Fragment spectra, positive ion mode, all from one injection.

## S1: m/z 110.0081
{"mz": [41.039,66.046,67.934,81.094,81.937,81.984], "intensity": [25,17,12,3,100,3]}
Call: Likely inorganic or metal-containing ion. A better scan would help confirm this. It comes off at 3.6 min.

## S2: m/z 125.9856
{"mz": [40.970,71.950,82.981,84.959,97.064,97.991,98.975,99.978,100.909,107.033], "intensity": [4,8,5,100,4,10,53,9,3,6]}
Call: Likely inorganic or metal-containing ion. It comes off at 3.6 min.

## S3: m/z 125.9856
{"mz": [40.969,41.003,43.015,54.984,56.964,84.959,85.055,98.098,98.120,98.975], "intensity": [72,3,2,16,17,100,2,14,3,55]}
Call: Likely inorganic or metal-containing ion. It comes off at 3.6 min.

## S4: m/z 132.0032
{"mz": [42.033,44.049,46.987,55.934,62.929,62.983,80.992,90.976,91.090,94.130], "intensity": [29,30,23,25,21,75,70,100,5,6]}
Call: Likely inorganic or metal-containing ion. It comes off at 3.7 min.

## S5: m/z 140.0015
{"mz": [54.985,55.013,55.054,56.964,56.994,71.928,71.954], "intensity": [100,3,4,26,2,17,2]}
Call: Likely calcium adduct ion: CaC4H6NO2+. It comes off at 3.7 min.

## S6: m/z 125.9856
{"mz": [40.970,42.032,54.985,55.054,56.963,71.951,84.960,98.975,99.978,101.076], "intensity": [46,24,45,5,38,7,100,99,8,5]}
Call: Likely inorganic or metal-containing ion. It comes off at 3.7 min.

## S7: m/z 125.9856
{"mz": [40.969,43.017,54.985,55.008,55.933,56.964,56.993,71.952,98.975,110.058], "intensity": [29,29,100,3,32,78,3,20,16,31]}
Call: Likely inorganic or metal-containing ion. It comes off at 3.7 min.

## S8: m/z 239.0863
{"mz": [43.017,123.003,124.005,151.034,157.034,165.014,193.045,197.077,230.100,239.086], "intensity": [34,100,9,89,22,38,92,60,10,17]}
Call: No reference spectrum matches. No formula scored well. Losses from the precursor: C2H2O to 197.077, C2H6O to 193.045. Fragments with one fitting formula: 43.017 C2H3O+. It comes off at 3.7 min.

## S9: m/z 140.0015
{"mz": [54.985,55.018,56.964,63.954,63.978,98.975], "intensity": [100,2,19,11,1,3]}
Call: Likely calcium adduct ion: CaC4H6NO2+. It comes off at 3.7 min.

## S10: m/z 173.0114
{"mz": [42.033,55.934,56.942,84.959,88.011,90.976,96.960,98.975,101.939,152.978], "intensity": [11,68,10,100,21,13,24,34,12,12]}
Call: Likely inorganic or metal-containing ion. It comes off at 3.7 min.

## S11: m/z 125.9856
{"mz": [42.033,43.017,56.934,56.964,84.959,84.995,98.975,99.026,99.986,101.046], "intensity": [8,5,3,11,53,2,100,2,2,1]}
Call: Likely inorganic or metal-containing ion. It comes off at 3.7 min.

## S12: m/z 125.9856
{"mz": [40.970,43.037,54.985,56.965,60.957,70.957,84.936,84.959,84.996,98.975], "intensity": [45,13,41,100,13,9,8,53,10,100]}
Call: Likely inorganic or metal-containing ion. A better scan would help confirm this. It comes off at 3.7 min.

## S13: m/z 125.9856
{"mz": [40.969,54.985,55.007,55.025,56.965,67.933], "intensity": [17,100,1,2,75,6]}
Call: Likely inorganic or metal-containing ion. It comes off at 3.7 min.

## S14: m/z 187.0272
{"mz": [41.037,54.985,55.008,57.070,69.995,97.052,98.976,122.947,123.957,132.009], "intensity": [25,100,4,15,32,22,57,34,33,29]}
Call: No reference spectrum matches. No formula scored well. Losses from the precursor: C5H8O4 to 54.985. It comes off at 3.7 min.

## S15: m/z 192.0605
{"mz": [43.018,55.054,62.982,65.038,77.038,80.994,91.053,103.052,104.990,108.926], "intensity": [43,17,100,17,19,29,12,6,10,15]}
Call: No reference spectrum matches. No formula scored well. Fragments with one fitting formula: 77.038 C6H5+, 65.038 C5H5+. It comes off at 3.7 min.

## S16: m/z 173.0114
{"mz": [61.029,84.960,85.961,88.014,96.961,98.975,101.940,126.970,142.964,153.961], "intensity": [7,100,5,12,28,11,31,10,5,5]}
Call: Likely inorganic or metal-containing ion. It comes off at 3.7 min.

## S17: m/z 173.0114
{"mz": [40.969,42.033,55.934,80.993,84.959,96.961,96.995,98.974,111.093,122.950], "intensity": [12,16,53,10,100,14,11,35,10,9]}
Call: Likely inorganic or metal-containing ion. It comes off at 3.7 min.

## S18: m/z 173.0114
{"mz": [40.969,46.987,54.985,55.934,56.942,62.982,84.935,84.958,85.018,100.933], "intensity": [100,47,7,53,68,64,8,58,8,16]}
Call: Likely inorganic or metal-containing ion. It comes off at 3.7 min.

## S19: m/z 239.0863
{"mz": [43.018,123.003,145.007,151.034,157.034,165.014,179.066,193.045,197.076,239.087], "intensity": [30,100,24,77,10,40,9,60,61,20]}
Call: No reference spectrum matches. No formula scored well. Losses from the precursor: C2H2O to 197.076, C2H6O to 193.045. Fragments with one fitting formula: 43.018 C2H3O+. It comes off at 3.7 min.

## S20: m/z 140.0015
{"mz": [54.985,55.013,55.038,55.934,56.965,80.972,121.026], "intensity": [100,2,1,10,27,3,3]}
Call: Likely calcium adduct ion: CaC4H6NO2+. It comes off at 3.7 min.

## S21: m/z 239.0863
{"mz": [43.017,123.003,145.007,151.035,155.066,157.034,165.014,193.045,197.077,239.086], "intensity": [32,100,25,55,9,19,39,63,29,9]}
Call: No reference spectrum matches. No formula scored well. Losses from the precursor: C2H2O to 197.077, C2H6O to 193.045. Fragments with one fitting formula: 43.017 C2H3O+. It comes off at 3.7 min.

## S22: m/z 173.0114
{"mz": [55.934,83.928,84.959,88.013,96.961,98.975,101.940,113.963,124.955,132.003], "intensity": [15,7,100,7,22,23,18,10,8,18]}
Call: Likely inorganic or metal-containing ion. It comes off at 3.7 min.

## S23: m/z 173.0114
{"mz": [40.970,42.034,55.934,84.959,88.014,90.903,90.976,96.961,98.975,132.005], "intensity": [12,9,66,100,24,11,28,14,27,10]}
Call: Likely inorganic or metal-containing ion. It comes off at 3.8 min.

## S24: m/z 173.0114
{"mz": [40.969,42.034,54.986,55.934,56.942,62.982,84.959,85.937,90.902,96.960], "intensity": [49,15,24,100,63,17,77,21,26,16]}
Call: Likely inorganic or metal-containing ion. It comes off at 3.8 min.

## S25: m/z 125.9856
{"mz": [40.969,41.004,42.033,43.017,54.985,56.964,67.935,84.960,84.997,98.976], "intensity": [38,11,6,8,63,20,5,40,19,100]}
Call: Likely inorganic or metal-containing ion. A better scan would help confirm this. It comes off at 3.8 min.

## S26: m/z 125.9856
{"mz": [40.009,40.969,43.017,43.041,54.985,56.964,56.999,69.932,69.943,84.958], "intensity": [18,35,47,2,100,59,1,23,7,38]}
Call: Likely inorganic or metal-containing ion. It comes off at 3.8 min.

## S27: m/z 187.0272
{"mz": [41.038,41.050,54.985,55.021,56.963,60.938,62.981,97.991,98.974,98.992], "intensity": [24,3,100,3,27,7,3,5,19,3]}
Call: Likely inorganic or metal-containing ion. It comes off at 3.8 min.

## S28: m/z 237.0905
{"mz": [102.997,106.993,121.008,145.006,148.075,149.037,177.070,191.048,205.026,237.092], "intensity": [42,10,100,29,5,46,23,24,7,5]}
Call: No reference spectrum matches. No formula scored well. Losses from the precursor: C2H6O to 191.048, C2H4O2 to 177.070. It comes off at 3.8 min.

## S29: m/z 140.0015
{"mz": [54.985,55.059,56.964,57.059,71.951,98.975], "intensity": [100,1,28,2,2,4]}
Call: Likely calcium adduct ion: CaC4H6NO2+. It comes off at 3.8 min.

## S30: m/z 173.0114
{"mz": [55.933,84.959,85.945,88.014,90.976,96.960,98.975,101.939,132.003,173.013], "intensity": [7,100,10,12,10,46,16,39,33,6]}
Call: Likely inorganic or metal-containing ion. It comes off at 3.8 min.

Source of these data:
Organism or sample type: Aspergillus section Flavi
Acquired on: Agilent Quadrupole Time-of-Flight LC/MS
Preparation in this study: Three-point inoculation on CYA, 7 days at 25 C in the dark; plugs extracted with isopropanol:ethyl acetate (1:3) with 1% formic acid, sonicated, dried, redissolved in methanol; Agilent QTOF LC-MS/MS, positive ESI.
Medium: Czapek yeast agar (CYA)
Material: agar culture plugs
Time: 7 days
Extract: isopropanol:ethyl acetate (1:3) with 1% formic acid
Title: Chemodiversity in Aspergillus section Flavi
